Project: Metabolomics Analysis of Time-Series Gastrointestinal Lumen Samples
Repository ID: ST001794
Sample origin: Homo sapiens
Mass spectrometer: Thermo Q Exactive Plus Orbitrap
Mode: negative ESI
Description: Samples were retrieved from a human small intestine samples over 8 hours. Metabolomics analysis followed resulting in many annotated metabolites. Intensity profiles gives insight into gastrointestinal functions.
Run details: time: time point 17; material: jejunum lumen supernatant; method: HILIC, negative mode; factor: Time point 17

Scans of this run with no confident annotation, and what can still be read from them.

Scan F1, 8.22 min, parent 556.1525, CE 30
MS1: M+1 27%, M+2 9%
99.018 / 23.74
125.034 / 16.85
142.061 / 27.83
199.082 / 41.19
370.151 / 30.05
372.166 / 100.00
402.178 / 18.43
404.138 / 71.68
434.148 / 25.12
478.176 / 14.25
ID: Low-mass fragments fit 99.018 C3H3N2O2-.

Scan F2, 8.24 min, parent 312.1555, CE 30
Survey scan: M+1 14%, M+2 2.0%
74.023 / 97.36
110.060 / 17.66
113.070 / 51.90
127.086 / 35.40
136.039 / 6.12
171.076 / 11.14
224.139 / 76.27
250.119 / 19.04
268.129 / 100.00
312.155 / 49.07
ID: The ion is C14H22N3O5-.
Assigned peaks: 74.023 = C2H4NO2-; 110.060 = C6H8NO-; 113.070 = C5H9N2O-; 127.086 = C6H11N2O-; 136.039 = C7H6NO2-; 171.076 = C7H11N2O3-; 312.155 = C14H22N3O5- precursor

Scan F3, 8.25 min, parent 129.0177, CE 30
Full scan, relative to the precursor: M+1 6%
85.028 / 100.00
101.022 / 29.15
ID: C5H5O4-; most likely C5H6O4 as [M-H]-. No structure assigned.
Assigned peaks: 85.028 = C4H5O2- (CO2 lost); 101.022 = C4H5O3- (CO lost)

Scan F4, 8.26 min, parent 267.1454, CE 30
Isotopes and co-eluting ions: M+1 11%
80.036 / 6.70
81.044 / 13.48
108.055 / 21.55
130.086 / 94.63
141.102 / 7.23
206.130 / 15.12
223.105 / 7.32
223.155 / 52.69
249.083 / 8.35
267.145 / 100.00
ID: [M-H]- of C12H20N4O3; a weak lead is Histidinyl-Isoleucine, CCC(C)C(NC(=O)C(N)Cc1c[nH]cn1)C(=O)O or something close to it. Likely class: Carboxylic acids and derivatives.
Assigned peaks: 81.044 = C4H5N2-; 108.055 = C5H6N3-; 130.086 = C6H12NO2-; 141.102 = C7H13N2O-; 223.105 = C11H15N2O3- (CH4N2 lost); 223.155 = C11H19N4O- (CO2 lost); 267.145 = C12H19N4O3- precursor
Structure candidates for C12H20N4O3 [M-H]-, most likely first: Histidinyl-Leucine, CC(C)CC(NC(=O)C(N)Cc1c[nH]cn1)C(=O)O, p=0.11; Histidinyl-Isoleucine, CCC(C)C(NC(=O)C(N)Cc1c[nH]cn1)C(=O)O, p=0.08; other, p=0.81

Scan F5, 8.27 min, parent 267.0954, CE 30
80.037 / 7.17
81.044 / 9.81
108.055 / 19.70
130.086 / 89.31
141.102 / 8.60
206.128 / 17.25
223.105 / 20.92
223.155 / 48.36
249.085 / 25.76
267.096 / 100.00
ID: Likely Val-Glu, CC(C)C(N)C(=O)NC(CCC(=O)O)C(=O)O or a close isomer (C10H18N2O5, [M+Na-2H]-). Likely class: Carboxylic acids and derivatives. Another ion of the same compound would help confirm this. The spectrum may be mixed.
Assigned peaks: 81.044 = C4H5N2-; 130.086 = C6H12NO2-; 141.102 = C7H13N2O-; 223.105 = C9H16N2NaO3- (CO2 lost); 249.085 = C10H14N2NaO4- (H2O lost); 267.096 = C10H16N2NaO5- precursor

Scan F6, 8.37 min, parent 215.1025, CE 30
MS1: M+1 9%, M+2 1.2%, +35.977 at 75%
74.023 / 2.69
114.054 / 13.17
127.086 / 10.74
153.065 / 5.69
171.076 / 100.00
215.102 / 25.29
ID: Likely prolylthreonine, CC(O)C(NC(=O)C1CCCN1)C(=O)O or a close isomer (C9H16N2O4, [M-H]-). Likely class: Carboxylic acids and derivatives.
Assigned peaks: 114.054 = C5H8NO2-; 127.086 = C6H11N2O- (C3H4O3 lost); 153.065 = C7H9N2O2- (C2H6O2 lost); 171.076 = C7H11N2O3- (C2H4O lost); 215.102 = C9H15N2O4- precursor
Structure candidates for C9H16N2O4 [M-H]-, most likely first: prolylthreonine, CC(O)C(NC(=O)C1CCCN1)C(=O)O, p=0.73; other, p=0.27

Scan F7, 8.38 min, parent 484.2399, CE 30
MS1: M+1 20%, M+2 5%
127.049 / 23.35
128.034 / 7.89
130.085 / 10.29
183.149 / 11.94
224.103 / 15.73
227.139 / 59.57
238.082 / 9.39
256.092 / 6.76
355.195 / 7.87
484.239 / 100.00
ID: Losses from the precursor: C5H7NO3 to 355.195.

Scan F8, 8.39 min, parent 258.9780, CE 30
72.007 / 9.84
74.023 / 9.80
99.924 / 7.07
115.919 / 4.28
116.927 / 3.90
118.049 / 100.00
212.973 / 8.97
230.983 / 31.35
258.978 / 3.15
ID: Losses from the precursor: CO to 230.983. Low-mass fragments fit 72.007 C2H2NO2-. The spectrum may be mixed.

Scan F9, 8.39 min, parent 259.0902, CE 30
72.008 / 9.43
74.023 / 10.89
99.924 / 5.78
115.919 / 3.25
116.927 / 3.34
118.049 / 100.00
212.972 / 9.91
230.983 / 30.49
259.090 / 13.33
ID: Low-mass fragments fit 118.049 C4H8NO3-, 74.023 C2H4NO2-, 72.008 C2H2NO2-. The spectrum may be mixed.

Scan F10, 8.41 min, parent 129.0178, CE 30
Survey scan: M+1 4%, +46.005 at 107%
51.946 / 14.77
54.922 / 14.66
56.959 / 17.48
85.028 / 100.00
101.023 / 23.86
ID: Tentative composition C5H5O4-. Possibly formed in the source.
Assigned peaks: 85.028 = C4H5O2- (CO2 lost); 101.023 = C4H5O3- (CO lost)

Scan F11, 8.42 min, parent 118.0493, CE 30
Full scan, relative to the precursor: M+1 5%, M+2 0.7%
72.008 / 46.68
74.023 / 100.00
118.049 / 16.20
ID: C4H8NO3-; most likely C4H9NO3 as [M-H]-. No structure assigned. A better scan would help confirm this.
Assigned peaks: 72.008 = C2H2NO2- (C2H6O lost); 74.023 = C2H4NO2- (C2H4O lost); 118.049 = C4H8NO3- precursor
Structure candidates for C4H9NO3 [M-H]-, most likely first: threonine, CC(O)C(N)C(=O)O, p=0.08; 2,3-dihydroxybutanamide, CC(O)C(O)C(N)=O, p=0.07; O-methylserine, COCC(N)C(=O)O, p=0.04; other, p=0.81

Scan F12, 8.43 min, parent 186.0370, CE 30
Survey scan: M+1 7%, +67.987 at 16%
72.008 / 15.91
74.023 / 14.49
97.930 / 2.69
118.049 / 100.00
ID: Tentative composition C5H9NNaO5-. Another ion of the same compound would help confirm this.
Assigned peaks: 72.008 = C2H2NO2-; 74.023 = C2H4NO2-; 118.049 = C4H8NO3- (CHNaO2 lost)

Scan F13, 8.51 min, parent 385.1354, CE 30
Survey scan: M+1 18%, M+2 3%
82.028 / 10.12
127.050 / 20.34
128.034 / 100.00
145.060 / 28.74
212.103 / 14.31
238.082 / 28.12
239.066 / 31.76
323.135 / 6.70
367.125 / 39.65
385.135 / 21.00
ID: Tentative composition C15H21N4O8-.
Assigned peaks: 82.028 = C4H4NO-; 127.050 = C5H7N2O2-; 128.034 = C5H6NO3-; 145.060 = C5H9N2O3-; 239.066 = C10H11N2O5-; 323.135 = C14H19N4O5- (CH2O3 lost); 367.125 = C15H19N4O7- (H2O lost); 385.135 = C15H21N4O8- precursor

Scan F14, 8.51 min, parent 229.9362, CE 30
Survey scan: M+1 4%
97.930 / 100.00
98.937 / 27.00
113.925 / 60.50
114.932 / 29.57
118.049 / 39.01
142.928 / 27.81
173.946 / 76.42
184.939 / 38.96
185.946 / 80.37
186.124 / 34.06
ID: Reads as inorganic or metal-containing ion.

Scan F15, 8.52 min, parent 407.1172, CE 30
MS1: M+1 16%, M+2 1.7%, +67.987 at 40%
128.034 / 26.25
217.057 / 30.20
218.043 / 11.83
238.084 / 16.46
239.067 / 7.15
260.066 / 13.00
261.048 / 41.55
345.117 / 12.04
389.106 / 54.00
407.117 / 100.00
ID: Losses from the precursor: H2O to 389.106. Tentative formulas, best first: C20H18F3N2O4- (score 0.87, explains 88%). Top candidate: [M-H]- of C20H19F3N2O4. If C20H18F3N2O4-: peaks explained: 389.106 C20H16F3N2O3-, 345.117 C19H16F3N2O-, 260.066 C15H9F3N-, 128.034 C5H6NO3-.

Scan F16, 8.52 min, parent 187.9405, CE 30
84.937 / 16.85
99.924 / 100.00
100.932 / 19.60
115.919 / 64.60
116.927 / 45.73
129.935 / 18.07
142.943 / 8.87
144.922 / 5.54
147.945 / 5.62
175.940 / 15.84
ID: Reads as inorganic or metal-containing ion.

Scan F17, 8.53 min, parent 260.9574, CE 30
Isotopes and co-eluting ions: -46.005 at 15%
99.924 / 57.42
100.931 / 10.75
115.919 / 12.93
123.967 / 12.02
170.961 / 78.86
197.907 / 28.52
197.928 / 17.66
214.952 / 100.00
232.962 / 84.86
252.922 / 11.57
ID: Reads as inorganic or metal-containing ion.

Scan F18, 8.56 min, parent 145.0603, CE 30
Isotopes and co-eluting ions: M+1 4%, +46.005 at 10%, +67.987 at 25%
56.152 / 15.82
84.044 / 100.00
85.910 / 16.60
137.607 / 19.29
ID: C5H9N2O3-; most likely C5H10N2O3 as [M-H]-. No structure assigned. A better scan would help confirm this.
Assigned peaks: 84.044 = C4H6NO- (CH3NO2 lost)
Structure candidates for C5H10N2O3 [M-H]-, most likely first: Glutamine, NC(=O)CCC(N)C(=O)O, p=0.26; Isoglutamine, NC(=O)C(N)CCC(=O)O, p=0.04; other, p=0.70

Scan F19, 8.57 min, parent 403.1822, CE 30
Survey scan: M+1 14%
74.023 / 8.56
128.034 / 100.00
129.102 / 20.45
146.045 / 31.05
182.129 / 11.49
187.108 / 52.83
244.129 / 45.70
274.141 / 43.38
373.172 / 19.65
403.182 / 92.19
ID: C16H27N4O8-; most likely C8H14N2O4 as [2M-H]-. No structure assigned. Another ion of the same compound would help confirm this.
Assigned peaks: 74.023 = C2H4NO2-; 128.034 = C5H6NO3-; 129.102 = C6H13N2O-; 146.045 = C5H8NO4-; 182.129 = C9H16N3O-; 187.108 = C8H15N2O3-; 373.172 = C15H25N4O7- (CH2O lost); 403.182 = C16H27N4O8- precursor

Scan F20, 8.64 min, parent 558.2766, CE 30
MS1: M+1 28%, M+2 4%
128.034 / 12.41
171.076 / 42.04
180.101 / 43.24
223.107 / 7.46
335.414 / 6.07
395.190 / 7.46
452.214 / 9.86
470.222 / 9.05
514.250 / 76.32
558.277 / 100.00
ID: C24H40N5O10-; most likely C24H41N5O10 as [M-H]-. No structure assigned. Likely class: Polypeptides.
Assigned peaks: 128.034 = C5H6NO3-; 171.076 = C7H11N2O3-; 180.101 = C10H14NO2-; 223.107 = C11H15N2O3-; 452.214 = C20H30N5O7-; 470.222 = C20H32N5O8- (C4H8O2 lost); 514.250 = C22H36N5O9- (C2H4O lost); 558.277 = C24H40N5O10- precursor

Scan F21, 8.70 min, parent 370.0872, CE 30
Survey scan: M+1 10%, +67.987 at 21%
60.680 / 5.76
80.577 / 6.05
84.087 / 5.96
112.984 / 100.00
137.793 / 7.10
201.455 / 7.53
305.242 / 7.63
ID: Tentative composition C10H22NNaO10P-. Another ion of the same compound would help confirm this.
Assigned peaks: 112.984 = C2H2NaO4-

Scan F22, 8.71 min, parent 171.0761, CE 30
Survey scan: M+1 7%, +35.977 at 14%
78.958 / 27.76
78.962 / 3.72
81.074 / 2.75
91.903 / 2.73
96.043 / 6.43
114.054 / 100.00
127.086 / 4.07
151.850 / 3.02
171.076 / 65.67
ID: [M-H]- of C7H12N2O3; a weak lead is Glycyl-L-proline, NCC(=O)N1CCCC1C(=O)O or something close to it.
Assigned peaks: 96.043 = C5H6NO- (C2H5NO2 lost); 114.054 = C5H8NO2- (C2H3NO lost); 127.086 = C6H11N2O- (CO2 lost); 171.076 = C7H11N2O3- precursor
Structure candidates for C7H12N2O3 [M-H]-, most likely first: Glycyl-L-proline, NCC(=O)N1CCCC1C(=O)O, p=0.51; other, p=0.49

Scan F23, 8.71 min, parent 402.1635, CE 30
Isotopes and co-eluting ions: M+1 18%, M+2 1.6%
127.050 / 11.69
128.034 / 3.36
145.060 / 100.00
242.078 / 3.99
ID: Tentative formulas, best first: C20H24N3O6- (score 0.16, explains 100%).

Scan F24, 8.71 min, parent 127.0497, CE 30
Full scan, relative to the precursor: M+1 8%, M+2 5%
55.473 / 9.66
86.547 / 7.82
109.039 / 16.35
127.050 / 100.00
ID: Tentative composition C5H7N2O2-. Possibly formed in the source.

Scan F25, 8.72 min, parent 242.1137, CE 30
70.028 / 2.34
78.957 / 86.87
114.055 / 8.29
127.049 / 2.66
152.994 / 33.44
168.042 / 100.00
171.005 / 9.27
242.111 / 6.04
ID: The ion is C10H16N3O4-. A better scan would help confirm this. The spectrum may be mixed.

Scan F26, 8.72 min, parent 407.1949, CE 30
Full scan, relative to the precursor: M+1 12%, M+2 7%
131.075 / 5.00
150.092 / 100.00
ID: Low-mass fragments fit 150.092 C9H12NO-. Tentative formulas, best first: C16H31N4O6S- (score 0.21, explains 85%).

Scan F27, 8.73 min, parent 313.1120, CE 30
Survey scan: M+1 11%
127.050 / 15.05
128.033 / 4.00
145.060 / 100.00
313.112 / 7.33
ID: Tentative composition C12H17N4O6-.
Assigned peaks: 127.050 = C5H7N2O2-; 145.060 = C5H9N2O3-; 313.112 = C12H17N4O6- precursor

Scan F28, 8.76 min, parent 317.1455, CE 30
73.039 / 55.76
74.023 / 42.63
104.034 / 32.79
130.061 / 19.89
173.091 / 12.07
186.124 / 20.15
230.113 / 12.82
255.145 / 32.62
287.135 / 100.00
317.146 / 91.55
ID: Losses from the precursor: CH2O to 287.135. Low-mass fragments fit 104.034 C3H6NO3-, 74.023 C2H4NO2-, 73.039 C2H5N2O-. Often a marker: 74.023 (glycinate); isomers are possible. Tentative formulas, best first: C12H21N4O6- (score 0.15, explains 97%).

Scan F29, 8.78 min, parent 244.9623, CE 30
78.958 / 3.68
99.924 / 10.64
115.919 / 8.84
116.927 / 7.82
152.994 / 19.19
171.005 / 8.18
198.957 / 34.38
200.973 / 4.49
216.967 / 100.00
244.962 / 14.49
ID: Reads as inorganic or metal-containing ion.

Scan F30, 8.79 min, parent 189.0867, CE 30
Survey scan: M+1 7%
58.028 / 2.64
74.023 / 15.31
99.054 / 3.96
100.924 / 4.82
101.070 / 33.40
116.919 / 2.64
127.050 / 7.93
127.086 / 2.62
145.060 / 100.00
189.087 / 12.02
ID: [M-H]- of C7H14N2O4; a weak lead is alanyl-threonine, CC(N)C(=O)NC(C(=O)O)C(C)O or something close to it. Likely class: Carboxylic acids and derivatives.
Assigned peaks: 74.023 = C2H4NO2-; 101.070 = C4H9N2O- (C3H4O3 lost); 127.050 = C5H7N2O2- (C2H6O2 lost); 145.060 = C5H9N2O3- (C2H4O lost); 189.087 = C7H13N2O4- precursor
Structure candidates for C7H14N2O4 [M-H]-, most likely first: alanyl-threonine, CC(N)C(=O)NC(C(=O)O)C(C)O, p=0.68; other, p=0.32

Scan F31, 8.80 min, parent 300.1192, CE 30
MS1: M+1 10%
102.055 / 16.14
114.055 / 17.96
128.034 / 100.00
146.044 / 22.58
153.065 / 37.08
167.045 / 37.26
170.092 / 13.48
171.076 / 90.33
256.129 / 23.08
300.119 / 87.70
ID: C12H18N3O6-; most likely C12H19N3O6 as [M-H]-. No structure assigned. Likely class: Carboxylic acids and derivatives.
Assigned peaks: 102.055 = C4H8NO2-; 114.055 = C5H8NO2-; 128.034 = C5H6NO3-; 146.044 = C5H8NO4-; 153.065 = C7H9N2O2-; 167.045 = C7H7N2O3-; 170.092 = C7H12N3O2-; 171.076 = C7H11N2O3-; 256.129 = C11H18N3O4- (CO2 lost); 300.119 = C12H18N3O6- precursor
Structure candidates for C12H19N3O6 [M-H]-, most likely first: Glypromate, NCC(=O)N1CCCC1C(=O)NC(CCC(=O)O)C(=O)O, p=0.32; Glu-Pro-Gly, NC(CCC(=O)O)C(=O)N1CCCC1C(=O)NCC(=O)O, p=0.04; other, p=0.64

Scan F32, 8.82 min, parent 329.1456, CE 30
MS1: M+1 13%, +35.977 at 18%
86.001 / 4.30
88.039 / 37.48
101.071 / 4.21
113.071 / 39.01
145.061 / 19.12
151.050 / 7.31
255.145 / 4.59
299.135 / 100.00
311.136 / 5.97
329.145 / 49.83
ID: Low-mass fragments fit 88.039 C3H6NO2-. Tentative formulas, best first: C13H21N4O6- (score 0.40, explains 89%).

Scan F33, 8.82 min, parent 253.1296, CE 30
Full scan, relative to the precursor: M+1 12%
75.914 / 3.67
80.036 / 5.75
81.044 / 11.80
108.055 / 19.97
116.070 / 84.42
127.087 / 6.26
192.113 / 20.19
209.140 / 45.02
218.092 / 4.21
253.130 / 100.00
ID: [M-H]- of C11H18N4O3; a weak lead is histidyl-dl-valine, CC(C)C(NC(=O)C(N)Cc1cnc[nH]1)C(=O)O or something close to it. Likely class: Carboxylic acids and derivatives.
Assigned peaks: 81.044 = C4H5N2-; 108.055 = C5H6N3-; 116.070 = C5H10NO2-; 127.087 = C6H11N2O-; 192.113 = C10H14N3O- (CH3NO2 lost); 209.140 = C10H17N4O- (CO2 lost); 218.092 = C11H12N3O2- (H2O + NH3 lost); 253.130 = C11H17N4O3- precursor
Structure candidates for C11H18N4O3 [M-H]-, most likely first: histidyl-dl-valine, CC(C)C(NC(=O)C(N)Cc1cnc[nH]1)C(=O)O, p=0.26; other, p=0.74

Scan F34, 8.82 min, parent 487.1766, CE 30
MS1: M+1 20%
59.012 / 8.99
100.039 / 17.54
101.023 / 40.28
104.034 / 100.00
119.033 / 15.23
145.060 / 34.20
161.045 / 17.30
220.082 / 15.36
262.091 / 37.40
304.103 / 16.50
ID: Low-mass fragments fit 104.034 C3H6NO3-, 100.039 C4H6NO2-, 59.012 C2H3O2-.
